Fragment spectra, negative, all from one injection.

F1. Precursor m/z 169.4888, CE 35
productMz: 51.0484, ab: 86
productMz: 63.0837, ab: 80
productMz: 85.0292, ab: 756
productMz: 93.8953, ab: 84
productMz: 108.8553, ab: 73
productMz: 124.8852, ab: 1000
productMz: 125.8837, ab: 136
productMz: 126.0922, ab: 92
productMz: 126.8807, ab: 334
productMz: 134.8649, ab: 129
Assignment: No formula scored well. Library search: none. Eluted at 14.0 min.

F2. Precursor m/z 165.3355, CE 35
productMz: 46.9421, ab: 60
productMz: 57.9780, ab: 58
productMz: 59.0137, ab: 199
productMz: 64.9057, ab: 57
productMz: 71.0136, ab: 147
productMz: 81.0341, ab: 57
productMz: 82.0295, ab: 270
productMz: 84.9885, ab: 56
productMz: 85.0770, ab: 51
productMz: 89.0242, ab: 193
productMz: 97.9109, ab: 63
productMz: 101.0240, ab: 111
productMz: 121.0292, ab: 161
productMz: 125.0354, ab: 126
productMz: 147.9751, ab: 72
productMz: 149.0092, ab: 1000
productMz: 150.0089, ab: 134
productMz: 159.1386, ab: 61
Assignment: No formula scored well. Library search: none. Eluted at 14.0 min.

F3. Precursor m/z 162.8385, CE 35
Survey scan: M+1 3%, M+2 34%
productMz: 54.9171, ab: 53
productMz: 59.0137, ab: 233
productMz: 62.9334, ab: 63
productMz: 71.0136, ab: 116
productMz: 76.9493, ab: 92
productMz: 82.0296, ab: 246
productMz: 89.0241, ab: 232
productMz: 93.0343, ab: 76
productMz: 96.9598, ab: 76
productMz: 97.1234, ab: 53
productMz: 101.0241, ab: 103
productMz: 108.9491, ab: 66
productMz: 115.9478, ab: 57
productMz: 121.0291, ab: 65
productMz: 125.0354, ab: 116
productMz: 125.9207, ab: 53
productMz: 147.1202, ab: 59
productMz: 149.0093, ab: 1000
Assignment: No formula scored well. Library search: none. Eluted at 14.0 min.

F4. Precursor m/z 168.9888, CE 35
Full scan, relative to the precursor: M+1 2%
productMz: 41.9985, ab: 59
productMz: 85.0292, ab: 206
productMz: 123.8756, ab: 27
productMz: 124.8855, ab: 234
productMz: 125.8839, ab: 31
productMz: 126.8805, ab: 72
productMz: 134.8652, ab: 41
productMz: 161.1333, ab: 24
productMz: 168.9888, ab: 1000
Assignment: By mass alone: 85.0292 C4H5O2-. No formula scored well. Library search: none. Eluted at 14.0 min.

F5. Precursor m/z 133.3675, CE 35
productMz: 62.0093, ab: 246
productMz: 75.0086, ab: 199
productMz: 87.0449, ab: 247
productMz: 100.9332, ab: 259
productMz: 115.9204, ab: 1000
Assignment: No formula scored well. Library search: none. Eluted at 14.0 min.

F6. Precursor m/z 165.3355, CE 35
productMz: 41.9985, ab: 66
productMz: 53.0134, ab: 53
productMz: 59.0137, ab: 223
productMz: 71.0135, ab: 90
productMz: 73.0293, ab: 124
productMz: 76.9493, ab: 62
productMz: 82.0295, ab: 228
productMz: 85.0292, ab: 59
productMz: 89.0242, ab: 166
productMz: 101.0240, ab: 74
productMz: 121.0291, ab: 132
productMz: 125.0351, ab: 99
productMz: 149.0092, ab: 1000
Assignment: No formula scored well. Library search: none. Eluted at 14.0 min.

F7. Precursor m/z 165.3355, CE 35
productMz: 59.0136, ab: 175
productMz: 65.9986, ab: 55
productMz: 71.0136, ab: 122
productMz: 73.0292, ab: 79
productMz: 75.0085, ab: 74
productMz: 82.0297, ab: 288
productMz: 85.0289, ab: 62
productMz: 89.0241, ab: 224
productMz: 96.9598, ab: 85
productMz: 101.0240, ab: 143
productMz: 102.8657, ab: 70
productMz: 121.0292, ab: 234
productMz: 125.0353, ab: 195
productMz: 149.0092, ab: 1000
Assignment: No formula scored well. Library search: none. Eluted at 14.0 min.

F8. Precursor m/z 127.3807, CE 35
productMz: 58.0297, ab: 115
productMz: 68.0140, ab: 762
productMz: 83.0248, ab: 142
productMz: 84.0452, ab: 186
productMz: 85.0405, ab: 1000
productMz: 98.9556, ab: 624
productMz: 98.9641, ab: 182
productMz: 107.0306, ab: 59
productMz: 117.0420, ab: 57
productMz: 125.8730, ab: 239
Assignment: No formula scored well. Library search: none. Eluted at 14.0 min.

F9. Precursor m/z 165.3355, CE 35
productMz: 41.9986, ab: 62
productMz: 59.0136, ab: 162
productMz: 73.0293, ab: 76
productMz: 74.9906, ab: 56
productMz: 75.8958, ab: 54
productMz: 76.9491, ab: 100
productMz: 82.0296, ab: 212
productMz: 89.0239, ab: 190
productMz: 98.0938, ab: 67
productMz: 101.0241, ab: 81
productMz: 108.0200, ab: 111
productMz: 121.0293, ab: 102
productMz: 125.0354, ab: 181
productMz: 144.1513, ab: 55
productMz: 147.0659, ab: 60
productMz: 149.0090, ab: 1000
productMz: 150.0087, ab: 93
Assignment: No formula scored well. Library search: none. Eluted at 14.0 min.

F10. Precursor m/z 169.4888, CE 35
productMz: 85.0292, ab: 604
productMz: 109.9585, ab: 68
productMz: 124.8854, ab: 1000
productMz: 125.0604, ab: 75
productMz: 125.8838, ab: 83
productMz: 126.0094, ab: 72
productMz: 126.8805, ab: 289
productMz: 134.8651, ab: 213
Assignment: No formula scored well. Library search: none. Eluted at 14.0 min.

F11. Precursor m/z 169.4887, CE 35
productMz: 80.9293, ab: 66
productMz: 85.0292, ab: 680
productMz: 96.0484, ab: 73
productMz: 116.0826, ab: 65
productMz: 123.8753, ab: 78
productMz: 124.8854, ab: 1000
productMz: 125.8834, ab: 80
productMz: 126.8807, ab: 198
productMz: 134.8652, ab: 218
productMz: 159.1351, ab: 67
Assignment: No formula scored well. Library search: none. Eluted at 14.1 min.

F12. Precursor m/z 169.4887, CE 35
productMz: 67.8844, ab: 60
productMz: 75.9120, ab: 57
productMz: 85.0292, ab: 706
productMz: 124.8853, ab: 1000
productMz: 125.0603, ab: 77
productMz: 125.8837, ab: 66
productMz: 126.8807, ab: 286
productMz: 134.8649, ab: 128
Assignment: No formula scored well. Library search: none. Eluted at 14.1 min.

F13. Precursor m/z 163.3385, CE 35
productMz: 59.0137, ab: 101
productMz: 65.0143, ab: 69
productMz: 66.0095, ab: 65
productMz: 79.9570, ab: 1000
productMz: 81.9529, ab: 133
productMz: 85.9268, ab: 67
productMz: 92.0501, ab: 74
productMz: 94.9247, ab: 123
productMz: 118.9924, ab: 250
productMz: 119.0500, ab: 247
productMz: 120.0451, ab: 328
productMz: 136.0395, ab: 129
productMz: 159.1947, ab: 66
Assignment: No formula scored well. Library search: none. Eluted at 14.1 min.

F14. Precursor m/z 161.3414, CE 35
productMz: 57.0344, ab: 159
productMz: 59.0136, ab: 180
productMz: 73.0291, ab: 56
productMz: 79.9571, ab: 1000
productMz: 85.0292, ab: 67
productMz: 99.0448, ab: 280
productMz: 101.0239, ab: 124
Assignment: No formula scored well. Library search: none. Eluted at 14.1 min.

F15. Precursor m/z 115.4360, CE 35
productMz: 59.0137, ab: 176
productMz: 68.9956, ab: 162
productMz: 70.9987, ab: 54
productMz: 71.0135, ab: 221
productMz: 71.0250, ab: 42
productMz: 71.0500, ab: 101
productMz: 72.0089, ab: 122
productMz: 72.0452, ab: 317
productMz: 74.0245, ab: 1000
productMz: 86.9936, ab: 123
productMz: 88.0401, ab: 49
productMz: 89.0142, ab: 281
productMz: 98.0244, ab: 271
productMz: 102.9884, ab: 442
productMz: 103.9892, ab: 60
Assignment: No formula scored well. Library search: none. Eluted at 14.1 min.

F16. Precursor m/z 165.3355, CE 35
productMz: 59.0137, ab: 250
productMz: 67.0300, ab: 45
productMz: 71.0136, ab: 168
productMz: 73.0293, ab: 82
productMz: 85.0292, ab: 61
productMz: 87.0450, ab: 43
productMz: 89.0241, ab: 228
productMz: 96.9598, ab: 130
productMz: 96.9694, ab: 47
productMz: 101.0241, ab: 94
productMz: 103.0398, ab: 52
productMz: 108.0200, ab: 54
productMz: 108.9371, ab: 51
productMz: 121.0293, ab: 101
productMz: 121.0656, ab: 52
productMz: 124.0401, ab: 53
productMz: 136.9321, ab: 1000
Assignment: No formula scored well. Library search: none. Eluted at 14.1 min.

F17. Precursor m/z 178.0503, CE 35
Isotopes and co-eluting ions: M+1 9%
productMz: 56.0141, ab: 43, label: C2H2NO- (C7H6O2 lost)
productMz: 90.9244, ab: 42
productMz: 134.0608, ab: 1000, label: C8H8NO- (CO2 lost)
productMz: 135.0641, ab: 89
productMz: 135.0812, ab: 106
productMz: 178.0504, ab: 529, label: C9H8NO3- (precursor)
Assignment: Ion formula probably C9H8NO3-. The call may need more than this one scan. Eluted at 14.1 min.

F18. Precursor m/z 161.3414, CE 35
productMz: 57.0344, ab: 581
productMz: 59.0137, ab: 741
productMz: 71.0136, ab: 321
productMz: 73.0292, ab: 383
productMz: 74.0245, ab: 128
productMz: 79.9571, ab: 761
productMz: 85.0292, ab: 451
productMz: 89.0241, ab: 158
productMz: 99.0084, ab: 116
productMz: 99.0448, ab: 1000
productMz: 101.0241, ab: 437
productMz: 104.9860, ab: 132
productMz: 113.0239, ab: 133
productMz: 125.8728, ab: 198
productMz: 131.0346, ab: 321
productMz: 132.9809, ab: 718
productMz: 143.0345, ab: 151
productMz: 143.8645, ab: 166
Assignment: No formula scored well. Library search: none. Eluted at 14.1 min.

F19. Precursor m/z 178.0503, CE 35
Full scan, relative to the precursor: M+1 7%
productMz: 134.0608, ab: 1000, label: C8H8NO- (CO2 lost)
productMz: 135.0641, ab: 85
productMz: 135.0811, ab: 136
productMz: 178.0504, ab: 523, label: C9H8NO3- (precursor)
Assignment: Ion formula probably C9H8NO3-. The call may need more than this one scan. Eluted at 14.1 min.

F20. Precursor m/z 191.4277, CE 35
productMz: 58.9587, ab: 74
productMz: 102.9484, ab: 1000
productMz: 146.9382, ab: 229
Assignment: Likely inorganic or metal-containing ion. Eluted at 14.1 min.

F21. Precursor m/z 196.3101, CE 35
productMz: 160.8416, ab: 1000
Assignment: Likely inorganic or metal-containing ion. Eluted at 14.2 min.

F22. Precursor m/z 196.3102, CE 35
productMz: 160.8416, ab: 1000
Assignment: Likely inorganic or metal-containing ion. Eluted at 14.2 min.

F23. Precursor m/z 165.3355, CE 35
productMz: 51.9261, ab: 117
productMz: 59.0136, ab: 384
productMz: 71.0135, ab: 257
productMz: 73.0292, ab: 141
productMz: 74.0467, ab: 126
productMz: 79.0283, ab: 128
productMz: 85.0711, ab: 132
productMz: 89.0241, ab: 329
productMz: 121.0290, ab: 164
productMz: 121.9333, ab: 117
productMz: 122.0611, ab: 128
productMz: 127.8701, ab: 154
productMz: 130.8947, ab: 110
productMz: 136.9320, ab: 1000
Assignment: No formula scored well. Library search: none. Eluted at 14.2 min.

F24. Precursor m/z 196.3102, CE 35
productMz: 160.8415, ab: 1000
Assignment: Likely inorganic or metal-containing ion. Eluted at 14.2 min.

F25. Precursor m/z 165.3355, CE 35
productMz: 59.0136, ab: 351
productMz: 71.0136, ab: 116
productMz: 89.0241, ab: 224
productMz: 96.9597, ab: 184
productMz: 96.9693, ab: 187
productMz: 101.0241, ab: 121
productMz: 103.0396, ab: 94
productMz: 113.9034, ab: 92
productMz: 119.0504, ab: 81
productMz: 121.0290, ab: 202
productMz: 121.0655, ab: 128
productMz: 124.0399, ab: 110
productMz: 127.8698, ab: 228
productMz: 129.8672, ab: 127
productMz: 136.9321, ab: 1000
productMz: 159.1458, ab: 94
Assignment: No formula scored well. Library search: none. Eluted at 14.2 min.

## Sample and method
MS platform: Thermo Orbitrap Exploris 480
Preparation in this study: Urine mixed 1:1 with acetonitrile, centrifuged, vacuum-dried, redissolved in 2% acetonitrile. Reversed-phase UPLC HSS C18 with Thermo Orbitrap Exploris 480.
Run type: pooled QC
Sample: chromatography: Reversed phase; ACQUITY UPLC HSS C18 (100 x 2.1mm,1.8um); material: Urine; sample source: Solvent Mixture
Dataset: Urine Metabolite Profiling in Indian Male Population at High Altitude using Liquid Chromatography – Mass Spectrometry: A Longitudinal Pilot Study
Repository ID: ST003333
